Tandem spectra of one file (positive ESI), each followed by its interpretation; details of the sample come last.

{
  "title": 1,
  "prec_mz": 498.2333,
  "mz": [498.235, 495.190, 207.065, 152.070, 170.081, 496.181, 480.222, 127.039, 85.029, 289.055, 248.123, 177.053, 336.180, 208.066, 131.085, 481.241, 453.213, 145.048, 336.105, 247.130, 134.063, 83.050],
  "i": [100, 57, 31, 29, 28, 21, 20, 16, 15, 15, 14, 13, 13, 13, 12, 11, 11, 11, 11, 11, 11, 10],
  "annotation": ["C24H36NO10+ precursor", "", "C11H11O4+", "C8H10NO2+", "C8H12NO3+", "", "C24H34NO9+ (loss of H2O)", "C6H7O3+", "C4H5O2+", "C11H13O9+", "", "", "C18H26NO5+ (loss of C6H10O5)", "", "C10H11+", "", "C23H33O9+ (loss of CH3NO)", "", "C13H20O10+•", "", "", "C5H7O+"]
}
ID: Ion formula probably C24H36NO10+. This scan alone may not settle the call. Retention 135 s.
Structure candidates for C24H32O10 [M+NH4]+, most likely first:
  Acevaltrate, CC(=O)OCC1=COC(OC(=O)CC(C)C)C2C1=CC(OC(=O)CC(C)(C)OC(C)=O)C21CO1 (16%)
  other (84%)

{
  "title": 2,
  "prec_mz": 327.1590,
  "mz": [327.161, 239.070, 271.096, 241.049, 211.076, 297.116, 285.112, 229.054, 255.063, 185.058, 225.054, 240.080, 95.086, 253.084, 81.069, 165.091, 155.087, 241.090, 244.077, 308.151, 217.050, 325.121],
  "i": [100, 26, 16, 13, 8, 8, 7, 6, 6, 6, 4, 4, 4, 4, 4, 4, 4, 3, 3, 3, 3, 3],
  "annotation": ["C20H23O4+ precursor", "C15H11O3+ (loss of C5H12O)", "C16H15O4+ (loss of C4H8)", "C14H9O4+ (loss of C6H14)", "C14H11O2+ (loss of C6H12O2)", "", "C17H17O4+ (loss of C3H6)", "", "", "", "", "", "C7H11+", "", "C6H9+", "C10H13O2+ (loss of C10H10O2)", "", "", "", "", "C12H9O4+ (loss of C8H14)", ""]
}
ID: Likely formula C20H22O4 ([M+H]+, ion C20H23O4+). Retention 134 s.
Structure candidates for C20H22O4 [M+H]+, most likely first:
  COc1cc(C=Cc2cc(O)c(CC=C(C)C)c(O)c2)ccc1O (14%)
  COc1ccc(C=Cc2cc(O)c(CC=C(C)C)c(O)c2)cc1O (10%)
  COc1c(O)cc(C=Cc2cc(O)cc(O)c2)cc1CC=C(C)C (8%)
  other (68%)

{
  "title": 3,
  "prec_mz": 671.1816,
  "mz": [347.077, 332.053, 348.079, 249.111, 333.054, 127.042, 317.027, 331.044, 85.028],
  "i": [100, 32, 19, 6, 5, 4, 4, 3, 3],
  "annotation": ["C17H15O8+", "C16H12O8+•", "", "", "", "", "", "", ""]
}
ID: Likely formula C29H34O18 ([M+H]+, ion C29H35O18+). Likely class: Flavonoids. Retention 142 s.
Structure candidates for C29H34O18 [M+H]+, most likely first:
  COc1cc(-c2oc3cc(O)c(OC)c(O)c3c(=O)c2OC2OC(COC3OC(CO)C(O)C(O)C3O)C(O)C(O)C2O)ccc1O (8%)
  Limocitrin 3-O-sophoroside, COc1cc(-c2oc3c(OC)c(O)cc(O)c3c(=O)c2OC2OC(CO)C(O)C(O)C2OC2OC(CO)C(O)C(O)C2O)ccc1O (3%)
  COc1cc(-c2oc3c(OC)c(O)cc(O)c3c(=O)c2OC2OC(COC3OC(CO)C(O)C(O)C3O)C(O)C(O)C2O)ccc1O (in silico) (3%)
  other (86%)

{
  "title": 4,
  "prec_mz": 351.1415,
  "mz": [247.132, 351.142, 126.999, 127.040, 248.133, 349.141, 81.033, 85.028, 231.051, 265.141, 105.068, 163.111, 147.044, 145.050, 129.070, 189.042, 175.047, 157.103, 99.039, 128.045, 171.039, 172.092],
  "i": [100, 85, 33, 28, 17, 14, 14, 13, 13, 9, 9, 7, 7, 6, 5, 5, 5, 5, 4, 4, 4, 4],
  "annotation": ["C15H19O3+ (loss of CH5NaO4)", "C16H24NaO7+ precursor", "C3H4NaO4+", "C6H7O3+", "", "", "C5H5O+", "C4H5O2+", "C9H11O7+ (loss of C7H13Na)", "C13H22NaO4+ (loss of C3H2O3)", "", "C11H15O+ (loss of C5H9NaO6)", "C9H7O2+", "C6H9O4+", "C10H9+", "", "", "", "", "", "", ""]
}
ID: Ion formula probably C16H24NaO7+. Retention 148 s.

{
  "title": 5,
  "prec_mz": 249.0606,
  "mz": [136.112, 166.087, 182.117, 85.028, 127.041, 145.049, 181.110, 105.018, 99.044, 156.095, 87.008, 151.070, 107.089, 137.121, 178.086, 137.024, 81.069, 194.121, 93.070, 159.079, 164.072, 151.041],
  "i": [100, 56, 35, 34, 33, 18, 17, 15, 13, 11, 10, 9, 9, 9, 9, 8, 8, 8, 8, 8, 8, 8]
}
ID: Ion formula probably C9H13O8+. Some main peaks are unassigned, so the spectrum may be mixed. Retention 141 s.

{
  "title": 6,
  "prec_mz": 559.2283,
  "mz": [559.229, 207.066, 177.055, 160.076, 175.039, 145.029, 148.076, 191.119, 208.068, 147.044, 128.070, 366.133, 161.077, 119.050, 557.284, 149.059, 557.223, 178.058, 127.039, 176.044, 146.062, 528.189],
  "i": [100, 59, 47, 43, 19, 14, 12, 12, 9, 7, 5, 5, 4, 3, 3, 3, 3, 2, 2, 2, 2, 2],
  "annotation": ["C28H35N2O10+ precursor", "C11H11O4+", "C10H9O3+", "C10H10NO+", "C10H7O3+", "C9H5O2+", "C9H10NO+", "", "", "C9H7O2+", "C6H10NO2+", "C21H20NO5+ (loss of C7H15NO5)", "", "C8H7O+", "", "", "", "", "C6H7O3+", "", "", ""]
}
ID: Likely formula C28H34N2O10 ([M+H]+, ion C28H35N2O10+). Retention 142 s.
Structure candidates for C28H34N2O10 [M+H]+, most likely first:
  CNCCc1c[nH]c2ccc(OC3OC(COC(=O)C=Cc4cc(OC)c(O)c(OC)c4)C(O)C(O)C3O)cc12 (in silico) (16%)
  other (84%)

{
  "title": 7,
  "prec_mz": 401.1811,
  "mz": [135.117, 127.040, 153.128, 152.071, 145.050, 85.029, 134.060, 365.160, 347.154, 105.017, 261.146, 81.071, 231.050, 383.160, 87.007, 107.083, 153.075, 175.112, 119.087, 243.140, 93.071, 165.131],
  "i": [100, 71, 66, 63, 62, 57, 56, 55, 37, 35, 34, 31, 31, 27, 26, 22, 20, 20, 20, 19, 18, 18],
  "annotation": ["C10H15+", "C6H7O3+", "C10H17O+", "", "C6H9O4+", "C4H5O2+", "", "C19H25O7+ (loss of 2 H2O)", "", "", "", "C6H9+", "C9H11O7+ (loss of C10H18O2)", "", "C3H3O3+", "", "", "C12H15O+", "", "", "", ""]
}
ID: Ion formula probably C19H29O9+. This scan alone may not settle the call. Retention 155 s.

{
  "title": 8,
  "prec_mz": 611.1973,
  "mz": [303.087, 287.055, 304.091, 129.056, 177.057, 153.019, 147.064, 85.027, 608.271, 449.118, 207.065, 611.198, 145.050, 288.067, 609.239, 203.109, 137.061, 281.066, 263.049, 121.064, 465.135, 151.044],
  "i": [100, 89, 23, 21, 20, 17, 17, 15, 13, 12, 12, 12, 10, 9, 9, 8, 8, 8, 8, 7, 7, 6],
  "annotation": ["C16H15O6+", "C15H11O6+", "", "C6H9O3+", "", "C7H5O4+", "", "", "", "", "C11H11O4+", "C28H35O15+ precursor", "C6H9O4+", "", "", "", "", "C13H13O7+", "", "", "", ""]
}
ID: [M+H]+ of C28H34O15; probably Hesperidin, COc1ccc(C2CC(=O)c3c(O)cc(OC4OC(COC5OC(C)C(O)C(O)C5O)C(O)C(O)C4O)cc3O2)cc1O or a near isomer. Retention 133 s.
Structure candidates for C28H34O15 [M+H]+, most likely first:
  Hesperidin, COc1ccc(C2CC(=O)c3c(O)cc(OC4OC(COC5OC(C)C(O)C(O)C5O)C(O)C(O)C4O)cc3O2)cc1O (35%)
  Neohesperidin, COc1ccc(C2CC(=O)c3c(O)cc(OC4OC(CO)C(O)C(O)C4OC4OC(C)C(O)C(O)C4O)cc3O2)cc1O (5%)
  COc1cc(O)cc(C2CC(=O)c3c(O)cc(OC4OC(CO)C(O)C(O)C4OC4OC(C)C(O)C(O)C4O)cc3O2)c1 (4%)
  other (56%)

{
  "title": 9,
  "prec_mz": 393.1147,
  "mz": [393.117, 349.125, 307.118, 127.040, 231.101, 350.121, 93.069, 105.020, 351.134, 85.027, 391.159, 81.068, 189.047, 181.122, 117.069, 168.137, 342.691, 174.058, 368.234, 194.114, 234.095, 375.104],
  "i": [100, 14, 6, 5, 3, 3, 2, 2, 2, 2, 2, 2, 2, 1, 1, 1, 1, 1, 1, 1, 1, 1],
  "annotation": ["C17H22NaO9+ precursor", "C16H22NaO7+ (loss of CO2)", "C16H19O6+ (loss of CH3NaO3)", "C6H7O3+", "C14H15O3+ (loss of C3H7NaO6)", "", "", "", "", "C2H6NaO2+", "", "", "", "C11H17O2+", "", "", "", "", "", "", "", ""]
}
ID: Ion formula probably C17H22NaO9+. This scan alone may not settle the call. Retention 153 s.

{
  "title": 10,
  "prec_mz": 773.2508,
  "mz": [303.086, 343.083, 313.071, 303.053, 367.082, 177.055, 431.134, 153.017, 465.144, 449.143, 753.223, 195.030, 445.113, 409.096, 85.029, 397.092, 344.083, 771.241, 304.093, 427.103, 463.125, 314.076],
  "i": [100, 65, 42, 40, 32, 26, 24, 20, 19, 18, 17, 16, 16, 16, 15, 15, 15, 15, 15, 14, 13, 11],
  "annotation": ["C16H15O6+", "", "C17H13O6+", "", "C20H15O7+", "C10H9O3+", "C22H23O9+", "", "", "C22H25O10+", "", "C9H7O5+", "C22H21O10+", "", "C4H5O2+", "C21H17O8+", "", "", "", "C22H19O9+", "C22H23O11+", ""]
}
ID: Ion formula probably C34H45O20+. This ion alone may not settle the call. Retention 132 s.

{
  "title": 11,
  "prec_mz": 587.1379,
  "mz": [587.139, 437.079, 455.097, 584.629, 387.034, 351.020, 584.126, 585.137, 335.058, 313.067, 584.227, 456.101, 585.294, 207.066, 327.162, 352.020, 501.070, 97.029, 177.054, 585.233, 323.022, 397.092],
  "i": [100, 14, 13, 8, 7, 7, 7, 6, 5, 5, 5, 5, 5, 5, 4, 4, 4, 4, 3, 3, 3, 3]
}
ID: Likely formula C26H28O14 ([M+Na]+, ion C26H28NaO14+). Retention 136 s.

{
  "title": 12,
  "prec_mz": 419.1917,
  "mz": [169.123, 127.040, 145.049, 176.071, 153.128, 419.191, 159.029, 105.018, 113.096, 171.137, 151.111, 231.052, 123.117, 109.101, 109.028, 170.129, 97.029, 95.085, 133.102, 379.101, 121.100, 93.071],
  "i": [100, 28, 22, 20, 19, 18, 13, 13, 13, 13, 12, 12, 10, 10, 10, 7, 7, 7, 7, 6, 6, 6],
  "annotation": ["C10H17O2+", "C6H7O3+", "", "", "C10H17O+", "C19H31O10+ precursor", "C6H7O5+", "C3H5O4+", "C7H13O+", "C10H19O2+", "C10H15O+", "", "C9H15+", "C8H13+", "C6H5O2+", "", "C5H5O2+", "C7H11+", "C10H13+", "", "", "C7H9+"]
}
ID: Ion formula probably C19H31O10+. This scan alone may not settle the call. Retention 143 s.

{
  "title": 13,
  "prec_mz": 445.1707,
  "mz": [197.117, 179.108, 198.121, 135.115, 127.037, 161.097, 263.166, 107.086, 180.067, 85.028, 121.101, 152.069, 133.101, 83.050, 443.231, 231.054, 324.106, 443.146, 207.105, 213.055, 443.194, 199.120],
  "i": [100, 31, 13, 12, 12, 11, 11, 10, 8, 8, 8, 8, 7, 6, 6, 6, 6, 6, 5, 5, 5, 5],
  "annotation": ["C11H17O3+", "", "", "", "", "", "", "C8H11+", "", "C4H5O2+", "C9H13+", "", "C10H13+", "", "", "", "", "", "", "C13H9O3+", "", ""]
}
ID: Likely formula C20H28O11 ([M+H]+, ion C20H29O11+). Retention 132 s.

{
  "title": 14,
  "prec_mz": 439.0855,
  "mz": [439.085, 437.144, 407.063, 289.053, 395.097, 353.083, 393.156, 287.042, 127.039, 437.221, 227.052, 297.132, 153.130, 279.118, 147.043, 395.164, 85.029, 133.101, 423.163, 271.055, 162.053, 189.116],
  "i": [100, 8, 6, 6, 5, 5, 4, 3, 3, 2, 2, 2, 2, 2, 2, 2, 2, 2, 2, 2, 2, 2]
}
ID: Ion formula probably C17H20NaO12+. This scan alone may not settle the call. Retention 139 s.

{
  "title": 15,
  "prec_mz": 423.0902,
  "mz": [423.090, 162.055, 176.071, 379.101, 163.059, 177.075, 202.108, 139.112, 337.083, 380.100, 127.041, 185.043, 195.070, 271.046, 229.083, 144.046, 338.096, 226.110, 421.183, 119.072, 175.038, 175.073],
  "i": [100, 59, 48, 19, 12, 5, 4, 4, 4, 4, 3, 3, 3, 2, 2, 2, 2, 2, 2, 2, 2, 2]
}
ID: Ion formula probably C17H20NaO11+. Retention 137 s.

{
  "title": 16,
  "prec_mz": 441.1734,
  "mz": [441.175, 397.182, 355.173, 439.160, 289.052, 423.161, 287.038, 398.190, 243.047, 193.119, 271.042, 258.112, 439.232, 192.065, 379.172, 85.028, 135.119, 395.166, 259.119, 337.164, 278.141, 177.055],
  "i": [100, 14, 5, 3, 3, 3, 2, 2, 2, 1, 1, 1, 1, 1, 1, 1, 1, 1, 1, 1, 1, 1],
  "annotation": ["C19H30NaO10+ precursor", "C18H30NaO8+ (loss of CO2)", "C16H28NaO7+ (loss of C3H2O3)", "", "", "C19H28NaO9+ (loss of H2O)", "C9H12NaO9+ (loss of C10H18O)", "", "C8H12NaO7+ (loss of C11H18O3)", "", "C9H12NaO8+ (loss of C10H18O2)", "", "", "", "C18H28NaO7+ (loss of CH2O3)", "C4H5O2+", "", "", "", "", "", "C10H9O3+"]
}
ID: Likely formula C19H30O10 ([M+Na]+, ion C19H30NaO10+). Retention 154 s.

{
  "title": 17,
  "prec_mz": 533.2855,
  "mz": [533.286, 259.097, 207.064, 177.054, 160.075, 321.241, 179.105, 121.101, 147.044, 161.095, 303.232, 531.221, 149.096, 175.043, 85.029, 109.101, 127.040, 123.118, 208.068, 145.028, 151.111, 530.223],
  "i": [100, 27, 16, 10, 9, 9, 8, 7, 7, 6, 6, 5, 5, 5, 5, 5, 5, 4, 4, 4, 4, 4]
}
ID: By mass alone: 149.096 C10H13O+, 121.101 C9H13+, 109.101 C8H13+, 85.029 C4H5O2+. Retention 155 s.

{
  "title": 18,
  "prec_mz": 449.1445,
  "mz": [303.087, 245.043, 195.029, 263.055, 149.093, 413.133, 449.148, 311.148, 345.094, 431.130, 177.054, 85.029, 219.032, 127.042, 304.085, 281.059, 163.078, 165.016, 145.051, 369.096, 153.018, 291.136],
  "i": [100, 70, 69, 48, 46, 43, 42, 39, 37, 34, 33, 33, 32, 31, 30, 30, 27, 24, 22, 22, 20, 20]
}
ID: Likely formula C22H24O10 ([M+H]+, ion C22H25O10+). Retention 163 s.

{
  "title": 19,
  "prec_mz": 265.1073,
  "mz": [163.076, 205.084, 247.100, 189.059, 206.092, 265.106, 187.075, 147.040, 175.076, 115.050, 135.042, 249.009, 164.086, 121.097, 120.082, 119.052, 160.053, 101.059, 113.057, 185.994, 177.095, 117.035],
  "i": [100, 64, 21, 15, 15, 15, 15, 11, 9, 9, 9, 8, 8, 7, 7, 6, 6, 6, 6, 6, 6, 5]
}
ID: The ion is C14H17O5+. Retention 137 s.

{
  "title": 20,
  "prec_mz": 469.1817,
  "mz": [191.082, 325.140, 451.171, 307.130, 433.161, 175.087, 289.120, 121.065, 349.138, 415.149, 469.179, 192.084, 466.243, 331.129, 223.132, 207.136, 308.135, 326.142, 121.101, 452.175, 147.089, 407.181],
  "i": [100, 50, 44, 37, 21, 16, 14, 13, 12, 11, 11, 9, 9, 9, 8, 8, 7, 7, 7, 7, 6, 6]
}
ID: Mass differences fit H2O to 451.171, 2 H2O to 433.161, 3 H2O to 415.149, C6H10O5 to 307.130. By mass alone: 121.101 C9H13+, 121.065 C8H9O+. Retention 142 s.

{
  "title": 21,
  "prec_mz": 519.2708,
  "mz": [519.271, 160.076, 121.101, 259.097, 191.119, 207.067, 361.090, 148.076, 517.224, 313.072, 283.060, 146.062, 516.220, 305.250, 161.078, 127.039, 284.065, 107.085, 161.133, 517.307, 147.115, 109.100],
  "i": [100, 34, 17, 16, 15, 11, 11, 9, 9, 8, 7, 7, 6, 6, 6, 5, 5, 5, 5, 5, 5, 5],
  "annotation": ["C27H39N2O8+ precursor", "C10H10NO+", "C9H13+", "C15H15O4+", "C11H15N2O+", "", "", "C9H10NO+", "", "", "C16H11O5+", "", "", "", "", "C6H7O3+", "C11H12N2O7+•", "C8H11+", "C12H17+", "", "", "C8H13+"]
}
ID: Likely formula C27H38N2O8 ([M+H]+, ion C27H39N2O8+). This scan alone may not settle the call. Retention 155 s.

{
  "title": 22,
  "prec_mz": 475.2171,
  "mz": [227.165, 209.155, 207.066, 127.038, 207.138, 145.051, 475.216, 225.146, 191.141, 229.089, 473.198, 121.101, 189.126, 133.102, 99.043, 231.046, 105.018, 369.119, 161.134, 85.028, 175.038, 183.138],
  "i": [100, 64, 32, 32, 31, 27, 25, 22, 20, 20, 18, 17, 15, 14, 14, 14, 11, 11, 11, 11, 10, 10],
  "annotation": ["C13H23O3+", "C13H21O2+", "C11H11O4+", "C6H7O3+", "C13H19O2+", "C6H9O4+", "C22H35O11+ precursor", "", "", "", "", "C9H13+", "", "C10H13+", "C5H7O2+", "", "C3H5O4+", "", "", "C4H5O2+", "C10H7O3+", "C11H19O2+"]
}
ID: Likely formula C22H34O11 ([M+H]+, ion C22H35O11+). This scan alone may not settle the call. Retention 148 s.

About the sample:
Source: Citrus sinensis
Instrument: maXis 4G
Preparation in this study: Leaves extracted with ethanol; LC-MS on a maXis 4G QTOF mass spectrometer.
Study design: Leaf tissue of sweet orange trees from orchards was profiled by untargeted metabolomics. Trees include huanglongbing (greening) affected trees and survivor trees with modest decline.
Material: leaf
Extract: ethanol
Method: maXis 4G LC-MS
Project: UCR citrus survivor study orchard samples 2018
